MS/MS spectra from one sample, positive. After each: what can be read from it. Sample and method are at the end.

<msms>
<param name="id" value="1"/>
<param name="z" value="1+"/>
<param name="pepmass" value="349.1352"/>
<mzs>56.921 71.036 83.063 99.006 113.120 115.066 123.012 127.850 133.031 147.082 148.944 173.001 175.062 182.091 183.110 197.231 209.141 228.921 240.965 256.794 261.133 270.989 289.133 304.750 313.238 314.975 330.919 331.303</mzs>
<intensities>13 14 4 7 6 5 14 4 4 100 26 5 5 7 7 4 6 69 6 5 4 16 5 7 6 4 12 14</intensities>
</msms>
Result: Ion formula probably C22H22O2P+. Some main peaks are unassigned, so the spectrum may be mixed. Elutes at 59.4 min.

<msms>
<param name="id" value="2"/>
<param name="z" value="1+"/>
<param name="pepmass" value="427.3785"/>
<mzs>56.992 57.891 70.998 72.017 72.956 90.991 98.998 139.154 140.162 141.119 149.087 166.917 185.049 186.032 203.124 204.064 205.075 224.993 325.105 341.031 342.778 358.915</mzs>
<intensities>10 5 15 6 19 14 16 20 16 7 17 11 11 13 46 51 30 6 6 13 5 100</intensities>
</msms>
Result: Ion formula C26H51O4+; adduct and structure open. This scan alone may not settle the call. Some main peaks are unassigned, so the spectrum may be mixed. Elutes at 59.4 min.

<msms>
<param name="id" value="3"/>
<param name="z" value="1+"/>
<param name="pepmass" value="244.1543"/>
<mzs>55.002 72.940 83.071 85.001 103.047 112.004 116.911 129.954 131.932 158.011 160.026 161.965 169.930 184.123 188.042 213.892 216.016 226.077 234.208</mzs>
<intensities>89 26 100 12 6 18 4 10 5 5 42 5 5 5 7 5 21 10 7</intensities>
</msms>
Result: Ion formula probably C12H22NO4+. Some main peaks are unassigned, so the spectrum may be mixed. Elutes at 59.4 min.

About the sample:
Organism: Homo sapiens
Instrument: Orbitrap Eclipse
This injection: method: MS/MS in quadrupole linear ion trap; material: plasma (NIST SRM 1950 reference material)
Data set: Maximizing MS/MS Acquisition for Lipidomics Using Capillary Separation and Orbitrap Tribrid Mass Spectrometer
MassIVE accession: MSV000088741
